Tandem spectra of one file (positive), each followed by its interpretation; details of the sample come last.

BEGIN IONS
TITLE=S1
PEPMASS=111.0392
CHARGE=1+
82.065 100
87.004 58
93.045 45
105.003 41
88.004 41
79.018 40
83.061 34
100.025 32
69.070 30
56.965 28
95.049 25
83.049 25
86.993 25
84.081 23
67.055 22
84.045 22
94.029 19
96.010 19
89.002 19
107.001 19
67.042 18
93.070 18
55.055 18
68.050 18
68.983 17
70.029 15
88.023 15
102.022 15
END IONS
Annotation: Unknown. Observed at 3.1 min.

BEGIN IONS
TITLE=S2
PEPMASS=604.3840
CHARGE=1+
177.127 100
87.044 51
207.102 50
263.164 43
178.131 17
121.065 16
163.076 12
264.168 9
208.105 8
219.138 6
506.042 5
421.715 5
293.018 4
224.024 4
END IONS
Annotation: Likely Cc1cc(CCC(=O)OCCOCCOCCOC(=O)CCc2cc(C)c(O)c(C(C)(C)C)c2)cc(C(C)(C)C)c1O (C34H50O8, [M+NH4]+). Class: Benzene and substituted derivatives. (p = 0.84). Observed at 3.2 min.
Ranked candidates for C34H50O8 [M+NH4]+: Cc1cc(CCC(=O)OCCOCCOCCOC(=O)CCc2cc(C)c(O)c(C(C)(C)C)c2)cc(C(C)(C)C)c1O: 84% | other: 16%
Annotated peaks: m/z 87.044 C4H7O2+ | m/z 121.065 C8H9O+ | m/z 163.076 C10H11O2+ | m/z 177.127 C12H17O+ | m/z 207.102 C12H15O3+ | m/z 219.138 C14H19O2+ | m/z 263.164 C16H23O3+

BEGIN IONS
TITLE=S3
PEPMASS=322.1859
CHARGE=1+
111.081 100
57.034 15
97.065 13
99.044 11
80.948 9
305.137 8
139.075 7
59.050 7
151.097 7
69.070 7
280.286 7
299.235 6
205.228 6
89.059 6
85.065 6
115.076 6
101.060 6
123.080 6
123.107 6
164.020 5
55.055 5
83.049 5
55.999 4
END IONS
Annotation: Ion C14H28NO7+, likely [M+NH4]+ of C14H24O7; structure open. (p = 0.87). Observed at 3.3 min.
Annotated peaks: m/z 55.055 C4H7+ | m/z 57.034 C3H5O+ | m/z 59.050 C3H7O+ | m/z 69.070 C5H9+ | m/z 83.049 C5H7O+ | m/z 85.065 C5H9O+ | m/z 89.059 C4H9O2+ | m/z 97.065 C6H9O+ | m/z 99.044 C5H7O2+ | m/z 101.060 C5H9O2+ | m/z 111.081 C7H11O+ | m/z 115.076 C6H11O2+ | m/z 123.080 C8H11O+ loss of C6H17NO6 | m/z 139.075 C8H11O2+ loss of C6H17NO5 | m/z 151.097 C6H15O4+ loss of C8H13NO3

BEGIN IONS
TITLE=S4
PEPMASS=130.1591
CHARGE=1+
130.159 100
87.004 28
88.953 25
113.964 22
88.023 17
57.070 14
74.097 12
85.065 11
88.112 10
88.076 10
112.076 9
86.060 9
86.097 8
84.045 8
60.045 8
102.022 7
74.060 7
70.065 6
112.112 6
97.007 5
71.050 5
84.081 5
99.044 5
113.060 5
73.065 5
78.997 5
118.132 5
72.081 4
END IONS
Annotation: Ion formula probably C8H20N+. Observed at 3.3 min.

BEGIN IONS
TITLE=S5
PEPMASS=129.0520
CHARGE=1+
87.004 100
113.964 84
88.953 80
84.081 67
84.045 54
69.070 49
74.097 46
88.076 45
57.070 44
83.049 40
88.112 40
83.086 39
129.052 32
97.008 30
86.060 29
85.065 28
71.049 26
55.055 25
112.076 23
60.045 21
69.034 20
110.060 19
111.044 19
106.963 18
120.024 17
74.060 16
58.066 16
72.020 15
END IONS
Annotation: Mass differences fit C3H6 to 87.004. Fragments with one fitting formula: 84.045 C4H6NO+, 60.045 C2H6NO+, 57.070 C4H9+. Observed at 3.3 min.

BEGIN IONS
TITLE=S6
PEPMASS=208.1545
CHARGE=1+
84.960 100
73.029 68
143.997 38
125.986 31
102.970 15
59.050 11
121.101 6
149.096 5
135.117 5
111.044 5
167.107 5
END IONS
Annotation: The ion is C9H22NO4+. Another ion of the same compound would help confirm this. Much of the strong signal is not assigned to this ion. Observed at 3.3 min.

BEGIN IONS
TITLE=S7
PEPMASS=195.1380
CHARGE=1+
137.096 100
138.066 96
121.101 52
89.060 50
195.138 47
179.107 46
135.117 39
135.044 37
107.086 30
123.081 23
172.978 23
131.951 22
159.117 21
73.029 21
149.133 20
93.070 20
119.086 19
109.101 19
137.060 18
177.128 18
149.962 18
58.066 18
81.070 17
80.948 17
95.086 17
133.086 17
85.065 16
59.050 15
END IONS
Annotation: Ion C12H19O2+, likely [M+H]+ of C12H18O2; structure open. (p = 0.80). Observed at 3.4 min.
Annotated peaks: m/z 59.050 C3H7O+ loss of C9H12O | m/z 73.029 C3H5O2+ loss of C9H14 | m/z 81.070 C6H9+ loss of C6H10O2 | m/z 85.065 C5H9O+ loss of C7H10O | m/z 93.070 C7H9+ loss of C5H10O2 | m/z 95.086 C7H11+ loss of C5H8O2 | m/z 107.086 C8H11+ loss of C4H8O2 | m/z 109.101 C8H13+ loss of C4H6O2 | m/z 119.086 C9H11+ loss of C3H8O2 | m/z 121.101 C9H13+ loss of C3H6O2 | m/z 123.081 C8H11O+ loss of C4H8O | m/z 135.117 C10H15+ loss of C2H4O2 | m/z 137.060 C8H9O2+ loss of C4H10 | m/z 137.096 C9H13O+ loss of C3H6O | m/z 149.133 C11H17+ loss of CH2O2 | m/z 159.117 C12H15+ loss of 2 H2O | m/z 177.128 C12H17O+ loss of H2O | m/z 179.107 C11H15O2+ loss of CH4 | m/z 195.138 C12H19O2+ (precursor)

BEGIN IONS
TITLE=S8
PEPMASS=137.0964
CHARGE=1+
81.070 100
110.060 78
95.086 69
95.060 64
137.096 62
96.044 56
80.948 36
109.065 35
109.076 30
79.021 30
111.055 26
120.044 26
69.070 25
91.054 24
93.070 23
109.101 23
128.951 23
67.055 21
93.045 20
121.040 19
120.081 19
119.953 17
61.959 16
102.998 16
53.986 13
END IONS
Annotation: Mass differences fit CO to 109.101, C2H4 to 109.065, C2H2O to 95.086, C2H6O to 91.054. Fragments with one fitting formula: 109.101 C8H13+, 109.076 C6H9N2+, 109.065 C7H9O+, 95.086 C7H11+, 95.060 C5H7N2+, 93.070 C7H9+, 93.045 C5H5N2+, 91.054 C7H7+, 81.070 C6H9+, 69.070 C5H9+, 67.055 C5H7+. Observed at 3.5 min.

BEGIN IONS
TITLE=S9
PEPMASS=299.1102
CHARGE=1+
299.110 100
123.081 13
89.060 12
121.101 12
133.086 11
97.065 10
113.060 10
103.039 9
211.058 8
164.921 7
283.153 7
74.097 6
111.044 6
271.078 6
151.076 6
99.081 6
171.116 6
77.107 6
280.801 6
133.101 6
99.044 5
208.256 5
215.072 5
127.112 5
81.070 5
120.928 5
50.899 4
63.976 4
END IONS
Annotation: Ion formula probably C12H20NaO7+. (p = 0.69). Observed at 3.5 min.
Ranked candidates for C12H20O7 [M+Na]+: Triethyl citrate, CCOC(=O)CC(O)(CC(=O)OCC)C(=O)OCC: 34% | other: 66%
Annotated peaks: m/z 81.070 C6H9+ | m/z 89.060 C4H9O2+ | m/z 97.065 C6H9O+ | m/z 99.044 C5H7O2+ | m/z 99.081 C6H11O+ | m/z 103.039 C4H7O3+ loss of C8H13NaO4 | m/z 111.044 C6H7O2+ loss of C6H13NaO5 | m/z 113.060 C6H9O2+ loss of C6H11NaO5 | m/z 121.101 C9H13+ loss of C3H7NaO7 | m/z 123.081 C8H11O+ loss of C4H9NaO6 | m/z 127.112 C8H15O+ loss of C4H5NaO6 | m/z 133.086 C6H13O3+ loss of C6H7NaO4 | m/z 133.101 C10H13+ loss of C2H7NaO7 | m/z 151.076 C9H11O2+ loss of C3H9NaO5 | m/z 211.058 C8H12NaO5+ loss of C4H8O2 | m/z 271.078 C10H16NaO7+ loss of C2H4 | m/z 299.110 C12H20NaO7+ (precursor)

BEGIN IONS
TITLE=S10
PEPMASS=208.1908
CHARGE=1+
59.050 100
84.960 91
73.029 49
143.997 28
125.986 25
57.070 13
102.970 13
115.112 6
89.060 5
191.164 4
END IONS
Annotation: Ion C10H26NO3+, likely [M+NH4]+ of C10H22O3; structure open. Class: Organooxygen compounds. (p = 0.72). Observed at 3.5 min.
Ranked candidates for C10H22O3 [M+NH4]+: 1-(1-butoxypropan-2-yloxy)propan-2-ol, CCCCOCC(C)OCC(C)O: 13% | CCCCOCCCOCCOC (in silico): 13% | other: 74%
Annotated peaks: m/z 57.070 C4H9+ loss of C6H17NO3 | m/z 59.050 C3H7O+ loss of C7H19NO2 | m/z 73.029 C3H5O2+ loss of C7H21NO | m/z 89.060 C4H9O2+ loss of C6H17NO | m/z 115.112 C7H15O+ loss of C3H11NO2 | m/z 191.164 C10H23O3+ loss of NH3

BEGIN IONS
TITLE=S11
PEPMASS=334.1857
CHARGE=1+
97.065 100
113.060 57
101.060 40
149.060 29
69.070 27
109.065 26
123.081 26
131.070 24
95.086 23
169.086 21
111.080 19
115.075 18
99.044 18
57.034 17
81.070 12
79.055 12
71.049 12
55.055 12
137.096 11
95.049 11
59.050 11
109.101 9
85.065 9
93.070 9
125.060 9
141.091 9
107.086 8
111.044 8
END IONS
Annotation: Ion C15H28NO7+, likely [M+NH4]+ of C15H24O7; structure open. (p = 0.89). Observed at 3.5 min.
Ranked candidates for C15H24O7 [M+NH4]+: CC1(C)OCC(C2OC(C)(C)OC2C2OC(C)(C)OC2=O)O1: 11% | other: 89%
Annotated peaks: m/z 55.055 C4H7+ | m/z 57.034 C3H5O+ | m/z 59.050 C3H7O+ | m/z 69.070 C5H9+ | m/z 71.049 C4H7O+ | m/z 79.055 C6H7+ | m/z 81.070 C6H9+ | m/z 85.065 C5H9O+ | m/z 93.070 C7H9+ | m/z 95.049 C6H7O+ | m/z 95.086 C7H11+ | m/z 97.065 C6H9O+ | m/z 99.044 C5H7O2+ | m/z 101.060 C5H9O2+ | m/z 107.086 C8H11+ | m/z 109.065 C7H9O+ | m/z 109.101 C8H13+ | m/z 111.044 C6H7O2+ | m/z 111.080 C7H11O+ | m/z 113.060 C6H9O2+ | m/z 115.075 C6H11O2+ | m/z 123.081 C8H11O+ | m/z 125.060 C7H9O2+ | m/z 131.070 C6H11O3+ | m/z 137.096 C9H13O+ loss of C6H15NO6 | m/z 141.091 C8H13O2+ loss of C7H15NO5 | m/z 149.060 C9H9O2+ loss of C6H19NO5 | m/z 169.086 C9H13O3+ loss of C6H15NO4

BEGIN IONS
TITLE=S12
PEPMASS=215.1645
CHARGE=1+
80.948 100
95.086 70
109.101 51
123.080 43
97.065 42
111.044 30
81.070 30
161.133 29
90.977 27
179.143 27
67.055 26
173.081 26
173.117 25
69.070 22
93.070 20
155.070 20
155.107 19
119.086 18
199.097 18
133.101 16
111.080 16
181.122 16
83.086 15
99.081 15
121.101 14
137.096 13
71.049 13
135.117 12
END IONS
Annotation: Ion C12H23O3+, likely [M+H]+ of C12H22O3; structure open. (p = 0.82). Observed at 3.5 min.
Annotated peaks: m/z 67.055 C5H7+ loss of C7H16O3 | m/z 69.070 C5H9+ loss of C7H14O3 | m/z 71.049 C4H7O+ loss of C8H16O2 | m/z 81.070 C6H9+ loss of C6H14O3 | m/z 83.086 C6H11+ loss of C6H12O3 | m/z 93.070 C7H9+ loss of C5H14O3 | m/z 95.086 C7H11+ loss of C5H12O3 | m/z 97.065 C6H9O+ loss of C6H14O2 | m/z 99.081 C6H11O+ loss of C6H12O2 | m/z 109.101 C8H13+ loss of C4H10O3 | m/z 111.044 C6H7O2+ loss of C6H16O | m/z 111.080 C7H11O+ loss of C5H12O2 | m/z 119.086 C9H11+ loss of C3H12O3 | m/z 121.101 C9H13+ loss of C3H10O3 | m/z 133.101 C10H13+ loss of C2H10O3 | m/z 135.117 C10H15+ loss of C2H8O3 | m/z 137.096 C9H13O+ loss of C3H10O2 | m/z 155.107 C9H15O2+ loss of C3H8O | m/z 161.133 C12H17+ loss of 3 H2O | m/z 173.117 C9H17O3+ loss of C3H6 | m/z 179.143 C12H19O+ loss of 2 H2O | m/z 181.122 C11H17O2+ loss of CH6O

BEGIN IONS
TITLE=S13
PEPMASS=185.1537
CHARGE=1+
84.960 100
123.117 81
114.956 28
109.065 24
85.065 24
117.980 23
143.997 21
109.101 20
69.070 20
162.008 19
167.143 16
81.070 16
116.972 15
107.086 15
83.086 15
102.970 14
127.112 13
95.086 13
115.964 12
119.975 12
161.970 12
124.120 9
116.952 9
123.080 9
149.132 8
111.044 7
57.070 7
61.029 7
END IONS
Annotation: Ion C11H21O2+, likely [M+H]+ of C11H20O2; structure open. Much of the strong signal is not assigned to this ion. Observed at 3.6 min.

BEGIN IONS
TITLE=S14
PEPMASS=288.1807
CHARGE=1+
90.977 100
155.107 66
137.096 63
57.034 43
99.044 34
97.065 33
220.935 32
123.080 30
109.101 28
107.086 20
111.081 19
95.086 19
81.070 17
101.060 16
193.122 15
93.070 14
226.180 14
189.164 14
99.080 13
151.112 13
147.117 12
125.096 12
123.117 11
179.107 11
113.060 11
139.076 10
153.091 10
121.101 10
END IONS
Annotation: Ion formula probably C14H26NO5+. (p = 0.84). Observed at 3.6 min.
Ranked candidates for C14H22O5 [M+NH4]+: CC(=O)OCC=C(C)C1OC(=O)C(C)(C)C(O)C1C: 10% | CC(=O)OC1CCC2(C)OC(=O)CCC2OC1(C)C: 6% | other: 84%
Annotated peaks: m/z 57.034 C3H5O+ | m/z 81.070 C6H9+ | m/z 93.070 C7H9+ loss of C7H17NO5 | m/z 95.086 C7H11+ loss of C7H15NO5 | m/z 97.065 C6H9O+ loss of C8H17NO4 | m/z 99.044 C5H7O2+ loss of C9H19NO3 | m/z 99.080 C6H11O+ loss of C8H15NO4 | m/z 101.060 C5H9O2+ loss of C9H17NO3 | m/z 107.086 C8H11+ loss of C6H15NO5 | m/z 109.101 C8H13+ loss of C6H13NO5 | m/z 111.081 C7H11O+ loss of C7H15NO4 | m/z 113.060 C6H9O2+ loss of C8H17NO3 | m/z 121.101 C9H13+ loss of C5H13NO5 | m/z 123.080 C8H11O+ loss of C6H15NO4 | m/z 123.117 C9H15+ loss of C5H11NO5 | m/z 125.096 C8H13O+ loss of C6H13NO4 | m/z 137.096 C9H13O+ loss of C5H13NO4 | m/z 139.076 C8H11O2+ loss of C6H15NO3 | m/z 147.117 C11H15+ loss of C3H11NO5 | m/z 151.112 C10H15O+ loss of C4H11NO4 | m/z 153.091 C9H13O2+ loss of C5H13NO3 | m/z 155.107 C9H15O2+ loss of C5H11NO3 | m/z 179.107 C11H15O2+ loss of C3H11NO3 | m/z 193.122 C12H17O2+ loss of C2H9NO3 | m/z 226.180 C13H24NO2+ loss of CH2O3

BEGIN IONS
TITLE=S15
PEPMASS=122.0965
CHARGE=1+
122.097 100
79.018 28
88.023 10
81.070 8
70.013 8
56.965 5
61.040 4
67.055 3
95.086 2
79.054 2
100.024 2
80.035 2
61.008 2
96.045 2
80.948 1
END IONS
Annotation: Ion formula probably C8H12N+. Another ion of the same compound would help confirm this. Observed at 3.6 min.

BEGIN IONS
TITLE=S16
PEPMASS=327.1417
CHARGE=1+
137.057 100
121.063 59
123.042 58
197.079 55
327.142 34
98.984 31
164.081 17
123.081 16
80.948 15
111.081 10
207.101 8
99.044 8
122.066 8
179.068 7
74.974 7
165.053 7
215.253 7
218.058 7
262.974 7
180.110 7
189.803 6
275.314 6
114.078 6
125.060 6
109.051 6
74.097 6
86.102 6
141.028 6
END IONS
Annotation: Ion formula probably C14H24NaO7+. (p = 0.57). Observed at 3.6 min.
Annotated peaks: m/z 99.044 C5H7O2+ | m/z 111.081 C7H11O+ | m/z 121.063 C6H10NaO+ | m/z 123.042 C5H8NaO2+ | m/z 123.081 C8H11O+ | m/z 125.060 C7H9O2+ | m/z 137.057 C6H10NaO2+ loss of C8H14O5 | m/z 165.053 C7H10NaO3+ loss of C7H14O4 | m/z 179.068 C8H12NaO3+ loss of C6H12O4 | m/z 197.079 C8H14NaO4+ loss of C6H10O3 | m/z 207.101 C12H15O3+ loss of C2H9NaO4 | m/z 327.142 C14H24NaO7+ (precursor)

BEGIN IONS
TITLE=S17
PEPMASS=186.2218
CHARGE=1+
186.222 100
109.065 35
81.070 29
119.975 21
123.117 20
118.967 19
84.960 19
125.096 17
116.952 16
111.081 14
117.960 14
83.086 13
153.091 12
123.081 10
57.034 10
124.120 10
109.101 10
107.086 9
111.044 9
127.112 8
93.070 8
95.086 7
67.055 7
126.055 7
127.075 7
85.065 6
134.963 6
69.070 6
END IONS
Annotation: Ion formula probably C12H28N+. This spectrum alone may not be enough to confirm it. Much of the strong signal is not assigned to this ion. Observed at 3.8 min.

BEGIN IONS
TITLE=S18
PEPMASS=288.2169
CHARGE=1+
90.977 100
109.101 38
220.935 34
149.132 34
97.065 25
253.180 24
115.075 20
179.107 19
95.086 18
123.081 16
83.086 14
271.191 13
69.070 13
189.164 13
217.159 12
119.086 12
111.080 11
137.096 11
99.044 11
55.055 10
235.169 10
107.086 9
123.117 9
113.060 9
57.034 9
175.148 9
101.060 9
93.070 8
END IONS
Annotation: Ion C15H30NO4+, likely [M+NH4]+ of C15H26O4; structure open. (p = 0.83). Observed at 3.8 min.
Annotated peaks: m/z 55.055 C4H7+ | m/z 57.034 C3H5O+ | m/z 69.070 C5H9+ | m/z 83.086 C6H11+ | m/z 93.070 C7H9+ loss of C8H21NO4 | m/z 95.086 C7H11+ loss of C8H19NO4 | m/z 97.065 C6H9O+ loss of C9H21NO3 | m/z 99.044 C5H7O2+ loss of C10H23NO2 | m/z 101.060 C5H9O2+ loss of C10H21NO2 | m/z 107.086 C8H11+ loss of C7H19NO4 | m/z 109.101 C8H13+ loss of C7H17NO4 | m/z 111.080 C7H11O+ loss of C8H19NO3 | m/z 113.060 C6H9O2+ loss of C9H21NO2 | m/z 115.075 C6H11O2+ loss of C9H19NO2 | m/z 119.086 C9H11+ loss of C6H19NO4 | m/z 123.081 C8H11O+ loss of C7H19NO3 | m/z 123.117 C9H15+ loss of C6H15NO4 | m/z 137.096 C9H13O+ loss of C6H17NO3 | m/z 149.132 C11H17+ loss of C4H13NO4 | m/z 175.148 C13H19+ loss of C2H11NO4 | m/z 189.164 C14H21+ loss of CH9NO4 | m/z 217.159 C15H21O+ loss of H9NO3 | m/z 235.169 C15H23O2+ loss of 2 H2O + NH3 | m/z 253.180 C15H25O3+ loss of H2O + NH3 | m/z 271.191 C15H27O4+ loss of NH3

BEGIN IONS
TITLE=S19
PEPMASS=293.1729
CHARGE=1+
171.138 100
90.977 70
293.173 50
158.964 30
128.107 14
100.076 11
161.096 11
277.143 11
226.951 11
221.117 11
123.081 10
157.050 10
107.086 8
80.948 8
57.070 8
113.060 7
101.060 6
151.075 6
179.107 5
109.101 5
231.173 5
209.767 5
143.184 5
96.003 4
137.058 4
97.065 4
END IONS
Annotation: The ion is C15H26NaO4+. Another ion of the same compound would help confirm this. Observed at 3.8 min.

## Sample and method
Acquired on: Q Exactive
Sample metadata: run type: blank; method: no injection blank
Tags: Human milk, Breastmilk
